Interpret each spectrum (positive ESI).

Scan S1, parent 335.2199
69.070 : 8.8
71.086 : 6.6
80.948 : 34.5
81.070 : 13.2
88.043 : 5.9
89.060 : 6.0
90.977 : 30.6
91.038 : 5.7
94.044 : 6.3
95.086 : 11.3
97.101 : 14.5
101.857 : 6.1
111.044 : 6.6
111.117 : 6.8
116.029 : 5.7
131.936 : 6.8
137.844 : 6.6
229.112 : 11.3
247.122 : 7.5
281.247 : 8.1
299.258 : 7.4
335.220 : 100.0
Composition C18H32NaO4+; not identified further. Another ion of the same compound would help confirm this. tR 296 s.

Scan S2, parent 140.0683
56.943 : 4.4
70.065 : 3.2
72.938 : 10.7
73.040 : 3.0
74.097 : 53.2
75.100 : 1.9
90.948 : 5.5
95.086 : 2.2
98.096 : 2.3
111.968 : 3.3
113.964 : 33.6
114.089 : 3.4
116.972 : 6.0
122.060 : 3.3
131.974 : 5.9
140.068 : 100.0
Small ions: 73.040 C2H5N2O+, 70.065 C4H8N+. tR 293 s.

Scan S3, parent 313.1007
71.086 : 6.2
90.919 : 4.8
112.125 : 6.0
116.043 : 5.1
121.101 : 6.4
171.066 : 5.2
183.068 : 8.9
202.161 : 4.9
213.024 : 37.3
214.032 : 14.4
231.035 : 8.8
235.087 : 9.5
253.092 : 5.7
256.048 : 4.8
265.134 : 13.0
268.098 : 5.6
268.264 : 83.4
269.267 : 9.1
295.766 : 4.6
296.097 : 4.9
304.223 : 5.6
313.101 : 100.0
Small ions: 171.066 C8H11O4+, 121.101 C9H13+, 71.086 C5H11+. tR 272 s.

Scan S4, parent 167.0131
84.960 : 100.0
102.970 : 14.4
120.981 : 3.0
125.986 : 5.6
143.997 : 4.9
Likely inorganic or metal-containing ion. tR 280 s.

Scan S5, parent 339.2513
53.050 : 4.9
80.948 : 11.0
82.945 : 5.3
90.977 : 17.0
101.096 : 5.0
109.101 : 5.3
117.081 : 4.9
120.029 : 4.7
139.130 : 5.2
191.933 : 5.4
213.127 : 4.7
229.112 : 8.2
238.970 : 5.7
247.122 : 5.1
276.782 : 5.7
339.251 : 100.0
Composition C18H36NaO4+; not identified further. Another ion of the same compound would help confirm this. tR 297 s.

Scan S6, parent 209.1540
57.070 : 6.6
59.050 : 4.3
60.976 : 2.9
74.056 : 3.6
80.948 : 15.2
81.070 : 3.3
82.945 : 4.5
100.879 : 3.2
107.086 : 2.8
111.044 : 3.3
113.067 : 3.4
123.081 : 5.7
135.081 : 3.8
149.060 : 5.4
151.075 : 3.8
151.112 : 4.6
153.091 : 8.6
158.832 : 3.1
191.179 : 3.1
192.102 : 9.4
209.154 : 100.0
Precursor loses C4H8 to 153.091. Fragments: 153.091 C9H13O2+, 123.081 C8H11O+, 57.070 C4H9+. Tentative composition C13H21O2+. tR 272 s.

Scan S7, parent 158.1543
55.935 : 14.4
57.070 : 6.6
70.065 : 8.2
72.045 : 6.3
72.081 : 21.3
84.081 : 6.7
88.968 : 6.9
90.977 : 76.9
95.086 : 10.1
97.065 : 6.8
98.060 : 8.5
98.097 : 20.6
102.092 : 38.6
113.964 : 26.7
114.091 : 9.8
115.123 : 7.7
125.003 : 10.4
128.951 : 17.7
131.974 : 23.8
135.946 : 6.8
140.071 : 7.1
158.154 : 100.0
Precursor loses C4H8 to 102.092. Main product ions: 102.092 C5H12NO+, 98.097 C6H12N+, 95.086 C7H11+, 72.081 C4H10N+. Likely formula C9H19NO ([M+H]+, ion C9H20NO+). tR 283 s.

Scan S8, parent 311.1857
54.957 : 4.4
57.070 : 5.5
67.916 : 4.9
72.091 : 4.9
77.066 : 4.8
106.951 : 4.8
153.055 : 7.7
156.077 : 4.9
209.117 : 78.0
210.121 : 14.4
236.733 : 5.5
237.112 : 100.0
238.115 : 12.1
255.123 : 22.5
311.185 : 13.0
Precursor loses C4H8 to 255.123. Main product ions: 237.112 C13H17O4+, 209.117 C12H17O3+. Likely formula C17H26O5 ([M+H]+, ion C17H27O5+). tR 262 s.

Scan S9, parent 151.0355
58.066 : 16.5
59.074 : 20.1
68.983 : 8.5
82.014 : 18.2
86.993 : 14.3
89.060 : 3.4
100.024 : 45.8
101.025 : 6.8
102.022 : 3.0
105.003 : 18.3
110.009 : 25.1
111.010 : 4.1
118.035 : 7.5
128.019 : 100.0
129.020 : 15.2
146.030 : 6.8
Likely magnesium adduct ion: MgC5H7N2O2+. A better scan would help confirm this. tR 295 s.

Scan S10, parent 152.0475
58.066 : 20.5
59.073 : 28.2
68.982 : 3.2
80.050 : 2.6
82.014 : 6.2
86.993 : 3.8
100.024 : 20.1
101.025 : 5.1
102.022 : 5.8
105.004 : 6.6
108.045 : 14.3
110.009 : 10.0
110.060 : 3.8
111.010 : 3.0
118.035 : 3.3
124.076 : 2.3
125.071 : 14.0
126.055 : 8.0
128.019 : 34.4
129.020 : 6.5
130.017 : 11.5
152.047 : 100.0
Composition C6H11KNO+; not identified further. Another ion of the same compound would help confirm this. tR 276 s.

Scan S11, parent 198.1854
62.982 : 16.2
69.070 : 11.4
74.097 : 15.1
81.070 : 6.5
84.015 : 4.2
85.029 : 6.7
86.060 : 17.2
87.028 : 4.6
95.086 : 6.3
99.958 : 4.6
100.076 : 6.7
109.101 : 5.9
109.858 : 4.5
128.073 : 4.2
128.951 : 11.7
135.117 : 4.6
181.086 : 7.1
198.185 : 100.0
Peaks explained: 86.060 C4H8NO+, 74.097 C4H12N+, 69.070 C5H9+. Likely formula C12H23NO ([M+H]+, ion C12H24NO+). tR 275 s.
Candidates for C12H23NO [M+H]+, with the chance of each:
  12% Azacyclotridecan-2-one, O=C1CCCCCCCCCCCN1
  6% 3-[(Z)-2,5-dimethylhex-2-enyl]morpholine, CC(=CCC(C)C)CC1COCCN1
  5% 3-(3-ethyl-2-methylpent-2-enyl)morpholine, CCC(CC)=C(C)CC1COCCN1
  5% 3-[(Z)-2,4-dimethylhex-2-enyl]morpholine, CCC(C)C=C(C)CC1COCCN1
  4% 3-[(E)-2,3,4-trimethylpent-2-enyl]morpholine, CC(CC1COCCN1)=C(C)C(C)C
  68% not listed

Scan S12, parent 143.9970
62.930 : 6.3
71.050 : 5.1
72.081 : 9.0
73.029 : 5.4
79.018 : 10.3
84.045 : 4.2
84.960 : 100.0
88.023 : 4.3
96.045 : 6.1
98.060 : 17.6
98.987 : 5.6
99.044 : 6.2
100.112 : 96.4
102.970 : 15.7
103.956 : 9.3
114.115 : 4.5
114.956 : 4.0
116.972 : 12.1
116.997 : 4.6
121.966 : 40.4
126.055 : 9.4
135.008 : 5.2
Likely inorganic or metal-containing ion. A better scan would help confirm this. tR 295 s.

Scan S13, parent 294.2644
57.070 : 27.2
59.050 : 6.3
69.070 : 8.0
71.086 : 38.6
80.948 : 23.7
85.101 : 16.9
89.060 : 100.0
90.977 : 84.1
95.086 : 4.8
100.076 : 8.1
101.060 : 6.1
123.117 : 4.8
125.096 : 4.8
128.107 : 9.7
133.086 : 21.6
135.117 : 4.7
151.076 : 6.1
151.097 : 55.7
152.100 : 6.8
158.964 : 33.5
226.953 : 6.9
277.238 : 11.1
Precursor loses NH3 to 277.238. Fragment formulas: 151.097 C6H15O4+, 71.086 C5H11+, 57.070 C4H9+. Likely formula C15H32O4 ([M+NH4]+, ion C15H36NO4+). Likely class: Organooxygen compounds. tR 291 s.
Candidates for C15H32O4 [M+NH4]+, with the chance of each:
  44% 2-[2-(2-nonoxyethoxy)ethoxy]ethanol, CCCCCCCCCOCCOCCOCCO
  3% 2-[2-[2-(7-methyloctoxy)ethoxy]ethoxy]ethanol, CC(C)CCCCCCOCCOCCOCCO
  3% 2-[2-[2-(6-methyloctoxy)ethoxy]ethoxy]ethanol, CCC(C)CCCCCOCCOCCOCCO
  3% 2-[2-[2-(2-methyloctoxy)ethoxy]ethoxy]ethanol, CCCCCCC(C)COCCOCCOCCO
  47% not listed

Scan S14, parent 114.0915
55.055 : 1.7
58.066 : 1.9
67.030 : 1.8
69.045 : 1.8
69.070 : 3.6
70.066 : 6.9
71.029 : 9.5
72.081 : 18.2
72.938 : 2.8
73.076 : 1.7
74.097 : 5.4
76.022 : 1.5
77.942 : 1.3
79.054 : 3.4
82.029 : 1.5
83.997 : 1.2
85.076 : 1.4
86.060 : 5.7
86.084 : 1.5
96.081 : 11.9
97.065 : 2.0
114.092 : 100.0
Precursor loses H2O to 96.081, C2H4 to 86.060, C2H2O to 72.081, CH3NO to 69.070. Main product ions: 96.081 C6H10N+, 86.060 C4H8NO+, 79.054 C6H7+, 72.081 C4H10N+, 70.066 C4H8N+, 69.070 C5H9+. Likely formula C6H11NO ([M+H]+, ion C6H12NO+). tR 276 s.
Candidates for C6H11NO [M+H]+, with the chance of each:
  8% 3-iminohexan-2-one, CCCC(=N)C(C)=O
  5% 2-Acetylpyrrolidine, CC(=O)C1CCCN1
  3% 5-iminohexan-2-one, CC(=N)CCC(C)=O
  84% not listed

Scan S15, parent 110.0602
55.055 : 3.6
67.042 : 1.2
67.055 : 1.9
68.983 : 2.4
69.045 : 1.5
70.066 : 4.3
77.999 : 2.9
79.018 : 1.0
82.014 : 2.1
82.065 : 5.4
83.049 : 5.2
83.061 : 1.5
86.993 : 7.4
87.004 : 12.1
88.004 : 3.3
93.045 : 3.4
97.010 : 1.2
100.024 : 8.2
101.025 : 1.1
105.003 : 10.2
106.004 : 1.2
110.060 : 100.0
Precursor loses HCN to 83.049, CO to 82.065, HNCO to 67.055. Tentative composition C6H8NO+. A better scan would help confirm this. tR 282 s.

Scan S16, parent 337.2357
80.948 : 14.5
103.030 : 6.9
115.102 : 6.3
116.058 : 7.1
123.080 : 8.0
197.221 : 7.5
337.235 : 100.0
Tentative composition C18H34NaO4+. A better scan would help confirm this. tR 276 s.

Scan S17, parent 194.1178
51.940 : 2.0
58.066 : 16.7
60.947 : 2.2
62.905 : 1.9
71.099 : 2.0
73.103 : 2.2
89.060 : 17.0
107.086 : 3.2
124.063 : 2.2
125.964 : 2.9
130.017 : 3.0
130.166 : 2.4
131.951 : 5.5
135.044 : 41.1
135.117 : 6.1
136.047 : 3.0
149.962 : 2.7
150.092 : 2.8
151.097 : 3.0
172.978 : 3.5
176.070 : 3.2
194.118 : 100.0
Precursor loses C3H9N to 135.044. Peaks explained: 135.117 C10H15+, 135.044 C8H7O2+, 58.066 C3H8N+. Tentative composition C11H16NO2+. tR 279 s.
Candidates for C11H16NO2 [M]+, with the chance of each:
  42% (3-carboxyphenyl)methyl-trimethylazanium, C[N+](C)(C)Cc1cccc(C(=O)O)c1
  5% (4-carboxyphenyl)methyl-trimethylazanium, C[N+](C)(C)Cc1ccc(C(=O)O)cc1
  53% not listed

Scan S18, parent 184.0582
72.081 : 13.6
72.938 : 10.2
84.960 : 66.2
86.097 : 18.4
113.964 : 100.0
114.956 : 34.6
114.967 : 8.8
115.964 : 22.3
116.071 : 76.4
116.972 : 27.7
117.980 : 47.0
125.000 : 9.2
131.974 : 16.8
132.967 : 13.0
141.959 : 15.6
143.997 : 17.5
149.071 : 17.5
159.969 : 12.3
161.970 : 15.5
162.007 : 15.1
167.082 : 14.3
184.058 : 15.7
Tentative composition C6H11NNaO4+. A better scan would help confirm this. Some main peaks are unassigned, so the spectrum may be mixed. tR 295 s.

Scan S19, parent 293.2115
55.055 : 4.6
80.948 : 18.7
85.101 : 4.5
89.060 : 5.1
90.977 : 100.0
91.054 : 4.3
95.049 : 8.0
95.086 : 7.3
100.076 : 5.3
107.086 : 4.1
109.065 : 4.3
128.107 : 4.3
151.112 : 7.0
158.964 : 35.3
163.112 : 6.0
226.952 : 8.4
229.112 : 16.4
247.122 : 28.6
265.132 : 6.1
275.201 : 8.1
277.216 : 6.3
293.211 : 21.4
Composition C18H29O3+; not identified further. A better scan would help confirm this. Some main peaks are unassigned, so the spectrum may be mixed. tR 295 s.

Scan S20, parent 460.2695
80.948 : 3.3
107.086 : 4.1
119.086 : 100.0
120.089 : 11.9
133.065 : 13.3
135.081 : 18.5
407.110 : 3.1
Likely formula C26H34O6 ([M+NH4]+, ion C26H38NO6+). A better scan would help confirm this. tR 287 s.

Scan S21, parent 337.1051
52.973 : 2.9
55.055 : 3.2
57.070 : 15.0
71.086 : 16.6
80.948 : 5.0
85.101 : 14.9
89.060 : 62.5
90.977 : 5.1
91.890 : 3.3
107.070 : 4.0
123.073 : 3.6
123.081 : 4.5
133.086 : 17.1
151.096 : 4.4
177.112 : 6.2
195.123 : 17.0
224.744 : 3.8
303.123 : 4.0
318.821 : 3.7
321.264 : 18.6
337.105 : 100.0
Likely Diethylene glycol dibenzoate, O=C(OCCOCCOC(=O)c1ccccc1)c1ccccc1 (C18H18O5, [M+Na]+). Another ion of the same compound would help confirm this. tR 290 s.

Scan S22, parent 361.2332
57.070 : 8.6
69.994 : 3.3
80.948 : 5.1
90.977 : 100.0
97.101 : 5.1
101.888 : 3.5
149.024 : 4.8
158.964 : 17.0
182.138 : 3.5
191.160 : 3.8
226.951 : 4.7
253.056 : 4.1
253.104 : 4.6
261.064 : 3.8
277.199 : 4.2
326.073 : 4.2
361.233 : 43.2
Small ions: 97.101 C7H13+, 57.070 C4H9+. tR 297 s.

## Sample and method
Organism: Homo sapiens
Acquired on: Q Exactive
Sample metadata: material: human milk
